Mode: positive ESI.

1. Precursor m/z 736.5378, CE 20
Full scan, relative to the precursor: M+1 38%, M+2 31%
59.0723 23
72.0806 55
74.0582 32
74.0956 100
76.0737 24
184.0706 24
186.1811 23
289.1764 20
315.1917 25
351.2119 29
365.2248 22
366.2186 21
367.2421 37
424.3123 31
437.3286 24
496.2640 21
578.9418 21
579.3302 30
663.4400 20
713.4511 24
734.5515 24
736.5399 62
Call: Fragments with one fitting formula: 74.0956 C4H12N+, 72.0806 C4H10N+. Eluted at 19.8 min.

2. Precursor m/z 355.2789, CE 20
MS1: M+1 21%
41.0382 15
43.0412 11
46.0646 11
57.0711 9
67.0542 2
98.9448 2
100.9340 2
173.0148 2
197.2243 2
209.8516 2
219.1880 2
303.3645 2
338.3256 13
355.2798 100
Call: Fragments with one fitting formula: 67.0542 C5H7+, 46.0646 C2H8N+, 41.0382 C3H5+. Eluted at 18.6 min.

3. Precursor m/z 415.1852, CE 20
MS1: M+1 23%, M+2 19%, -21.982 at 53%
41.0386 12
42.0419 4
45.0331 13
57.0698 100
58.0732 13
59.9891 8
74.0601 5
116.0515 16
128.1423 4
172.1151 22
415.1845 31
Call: Fragments with one fitting formula: 57.0698 C4H9+, 45.0331 C2H5O+, 41.0386 C3H5+. Eluted at 18.8 min.

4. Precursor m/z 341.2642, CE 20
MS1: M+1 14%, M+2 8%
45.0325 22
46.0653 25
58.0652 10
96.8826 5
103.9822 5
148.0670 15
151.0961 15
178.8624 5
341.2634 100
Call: Fragments with one fitting formula: 58.0652 C3H8N+, 46.0653 C2H8N+. Eluted at 18.6 min.

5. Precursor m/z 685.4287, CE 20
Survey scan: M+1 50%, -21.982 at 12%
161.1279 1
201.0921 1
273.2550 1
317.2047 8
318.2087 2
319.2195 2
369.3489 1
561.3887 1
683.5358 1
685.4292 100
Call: Ion formula C42H63NaO4P+; adduct and structure open. Another ion of the same compound would help confirm this. Eluted at 19.6 min.

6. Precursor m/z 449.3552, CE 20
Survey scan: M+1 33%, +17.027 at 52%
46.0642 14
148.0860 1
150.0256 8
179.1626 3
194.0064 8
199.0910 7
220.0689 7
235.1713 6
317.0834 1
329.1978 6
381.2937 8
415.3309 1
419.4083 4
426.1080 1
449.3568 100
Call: Precursor loses C5H8 to 381.2937. Fragments with one fitting formula: 148.0860 C8H10N3+. Eluted at 19.4 min.

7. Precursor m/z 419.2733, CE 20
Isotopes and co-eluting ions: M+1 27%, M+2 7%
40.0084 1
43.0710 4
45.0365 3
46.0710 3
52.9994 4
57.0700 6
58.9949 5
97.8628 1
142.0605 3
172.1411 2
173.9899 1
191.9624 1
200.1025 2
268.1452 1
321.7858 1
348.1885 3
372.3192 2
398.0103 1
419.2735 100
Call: Fragments with one fitting formula: 142.0605 C5H8N3O2+, 57.0700 C4H9+. Eluted at 18.6 min.

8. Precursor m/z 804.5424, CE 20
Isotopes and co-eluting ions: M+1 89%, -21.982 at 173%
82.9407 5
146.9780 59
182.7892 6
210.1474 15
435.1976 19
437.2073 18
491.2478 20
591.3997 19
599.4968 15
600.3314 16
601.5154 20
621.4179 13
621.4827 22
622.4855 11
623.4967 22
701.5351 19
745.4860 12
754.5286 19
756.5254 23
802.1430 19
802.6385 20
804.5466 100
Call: Ion formula probably C44H80NNaO8P+. This scan alone may not settle the call. Eluted at 19.4 min.

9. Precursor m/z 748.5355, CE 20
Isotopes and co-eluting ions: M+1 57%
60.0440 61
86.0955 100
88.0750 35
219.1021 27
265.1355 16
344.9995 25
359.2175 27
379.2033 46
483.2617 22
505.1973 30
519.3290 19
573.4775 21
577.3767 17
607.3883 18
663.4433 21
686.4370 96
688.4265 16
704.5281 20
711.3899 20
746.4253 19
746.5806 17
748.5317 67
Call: Fragments with one fitting formula: 88.0750 C4H10NO+, 86.0955 C5H12N+, 60.0440 C2H6NO+. Eluted at 19.9 min.

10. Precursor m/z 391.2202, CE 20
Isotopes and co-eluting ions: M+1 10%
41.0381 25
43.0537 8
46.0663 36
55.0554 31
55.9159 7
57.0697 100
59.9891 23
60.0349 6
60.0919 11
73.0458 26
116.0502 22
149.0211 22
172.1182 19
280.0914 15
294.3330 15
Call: Fragments with one fitting formula: 172.1182 C6H14N5O+, 57.0697 C4H9+, 43.0537 C3H7+, 41.0381 C3H5+. Eluted at 18.8 min.

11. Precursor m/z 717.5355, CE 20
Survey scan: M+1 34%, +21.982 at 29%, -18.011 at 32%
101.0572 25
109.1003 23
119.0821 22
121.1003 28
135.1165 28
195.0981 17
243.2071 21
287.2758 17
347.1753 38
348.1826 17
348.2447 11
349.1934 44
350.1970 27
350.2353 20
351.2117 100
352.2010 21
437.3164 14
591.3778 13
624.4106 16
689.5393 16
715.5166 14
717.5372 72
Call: Fragments with one fitting formula: 121.1003 C9H13+, 109.1003 C8H13+. Eluted at 19.4 min.

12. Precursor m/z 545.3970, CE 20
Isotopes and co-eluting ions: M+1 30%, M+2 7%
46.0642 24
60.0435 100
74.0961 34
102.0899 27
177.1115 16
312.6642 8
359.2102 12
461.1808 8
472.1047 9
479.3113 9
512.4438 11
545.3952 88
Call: Fragments with one fitting formula: 74.0961 C4H12N+, 60.0435 C2H6NO+. Eluted at 19.7 min.

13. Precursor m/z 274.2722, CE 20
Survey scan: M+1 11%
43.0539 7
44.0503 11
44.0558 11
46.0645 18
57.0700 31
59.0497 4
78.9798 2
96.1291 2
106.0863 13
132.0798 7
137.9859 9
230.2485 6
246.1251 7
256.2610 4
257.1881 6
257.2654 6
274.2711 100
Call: Ion formula probably C16H36NO2+. Eluted at 19.4 min.
Peak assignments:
m/z 43.0539 C3H7+
m/z 46.0645 C2H8N+
m/z 57.0700 C4H9+
m/z 59.0497 C3H7O+
m/z 106.0863 C4H12NO2+ loss of C12H24
m/z 256.2610 C16H34NO+ loss of H2O
m/z 274.2711 C16H36NO2+ precursor

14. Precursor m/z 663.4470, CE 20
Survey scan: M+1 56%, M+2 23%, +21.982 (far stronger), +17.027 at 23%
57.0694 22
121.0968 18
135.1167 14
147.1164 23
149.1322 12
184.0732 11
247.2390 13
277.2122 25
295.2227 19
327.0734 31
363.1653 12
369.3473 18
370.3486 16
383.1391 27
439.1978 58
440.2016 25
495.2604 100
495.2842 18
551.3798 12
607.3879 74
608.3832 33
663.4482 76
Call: Ion formula C42H64O4P+; adduct and structure open. Some main peaks are unassigned, so the spectrum may be mixed. Eluted at 19.7 min.

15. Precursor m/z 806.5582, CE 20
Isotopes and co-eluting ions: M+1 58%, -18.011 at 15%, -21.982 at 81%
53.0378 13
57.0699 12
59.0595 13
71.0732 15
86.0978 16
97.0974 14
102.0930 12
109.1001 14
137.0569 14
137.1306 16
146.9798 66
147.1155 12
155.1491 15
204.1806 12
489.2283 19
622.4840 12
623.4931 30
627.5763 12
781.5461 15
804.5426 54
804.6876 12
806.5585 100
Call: Ion formula probably C44H82NNaO8P+. Another ion of the same compound would help confirm this. Eluted at 20.3 min.

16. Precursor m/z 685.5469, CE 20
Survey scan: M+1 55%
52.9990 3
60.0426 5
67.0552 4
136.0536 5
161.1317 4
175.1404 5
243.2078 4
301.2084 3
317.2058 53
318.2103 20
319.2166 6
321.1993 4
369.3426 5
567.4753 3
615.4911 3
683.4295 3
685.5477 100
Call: Ion C45H74NaO3+, likely [M+Na]+ of C45H74O3; structure open. Class: Steroids and steroid derivatives. This scan alone may not settle the call. Eluted at 19.1 min.
Peak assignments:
m/z 52.9990 CH2NaO+
m/z 161.1317 C12H17+
m/z 317.2058 C18H30NaO3+
m/z 685.5477 C45H74NaO3+ precursor

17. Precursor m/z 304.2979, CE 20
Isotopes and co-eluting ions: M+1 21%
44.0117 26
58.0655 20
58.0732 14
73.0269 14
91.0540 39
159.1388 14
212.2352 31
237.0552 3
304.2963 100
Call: Tentatively Benzododecinium, CCCCCCCCCCCC[N+](C)(C)Cc1ccccc1 or a related isomer (C21H38N, [M]+). Class: Benzene and substituted derivatives. This scan alone may not settle the call. Eluted at 19.9 min.
Possible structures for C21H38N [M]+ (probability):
Benzododecinium, CCCCCCCCCCCC[N+](C)(C)Cc1ccccc1 (60%)
something else (40%)
Peak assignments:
m/z 58.0655 C3H8N+
m/z 91.0540 C7H7+
m/z 212.2352 C14H30N+ loss of C7H8
m/z 304.2963 C21H38N+ precursor

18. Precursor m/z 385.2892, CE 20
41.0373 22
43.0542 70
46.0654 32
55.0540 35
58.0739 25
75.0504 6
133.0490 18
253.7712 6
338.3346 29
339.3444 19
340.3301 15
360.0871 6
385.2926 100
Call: Fragments with one fitting formula: 133.0490 C5H9O4+, 55.0540 C4H7+, 43.0542 C3H7+. Eluted at 19.1 min.

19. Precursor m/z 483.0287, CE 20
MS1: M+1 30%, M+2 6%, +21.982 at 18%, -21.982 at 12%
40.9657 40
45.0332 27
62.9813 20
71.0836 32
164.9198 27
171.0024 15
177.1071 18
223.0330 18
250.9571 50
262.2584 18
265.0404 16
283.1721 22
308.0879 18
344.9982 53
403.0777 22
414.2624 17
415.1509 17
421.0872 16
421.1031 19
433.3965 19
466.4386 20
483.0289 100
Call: Fragments with one fitting formula: 45.0332 C2H5O+. Eluted at 19.8 min.

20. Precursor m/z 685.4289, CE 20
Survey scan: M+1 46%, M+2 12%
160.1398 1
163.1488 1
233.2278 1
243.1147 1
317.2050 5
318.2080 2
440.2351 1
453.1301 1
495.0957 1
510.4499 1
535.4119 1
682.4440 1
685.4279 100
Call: Ion formula C42H63NaO4P+; adduct and structure open. Another ion of the same compound would help confirm this. Eluted at 20.3 min.

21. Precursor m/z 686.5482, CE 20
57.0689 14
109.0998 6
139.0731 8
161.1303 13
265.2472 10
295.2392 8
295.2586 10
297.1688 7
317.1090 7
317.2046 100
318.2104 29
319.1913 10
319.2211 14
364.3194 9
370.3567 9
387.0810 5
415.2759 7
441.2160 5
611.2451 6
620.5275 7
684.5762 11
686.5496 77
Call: Ion formula probably C45H74NaO3+. What was isolated is the M+1 isotope of that ion. The spectrum may be mixed. Eluted at 19.3 min.

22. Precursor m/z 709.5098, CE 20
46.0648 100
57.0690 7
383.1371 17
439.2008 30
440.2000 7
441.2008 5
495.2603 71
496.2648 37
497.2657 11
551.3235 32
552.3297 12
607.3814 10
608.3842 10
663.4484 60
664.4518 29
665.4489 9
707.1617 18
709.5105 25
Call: Fragments with one fitting formula: 57.0690 C4H9+, 46.0648 C2H8N+. The spectrum may be mixed. Eluted at 20.0 min.

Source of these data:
Organism or sample type: Homo sapiens
Mass spectrometer: Bruker TIMS tof MS
Study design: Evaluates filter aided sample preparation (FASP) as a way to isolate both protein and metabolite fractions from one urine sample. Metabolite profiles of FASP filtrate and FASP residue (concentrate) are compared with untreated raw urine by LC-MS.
Extract: FASP residue (concentrate)
Material: urine
This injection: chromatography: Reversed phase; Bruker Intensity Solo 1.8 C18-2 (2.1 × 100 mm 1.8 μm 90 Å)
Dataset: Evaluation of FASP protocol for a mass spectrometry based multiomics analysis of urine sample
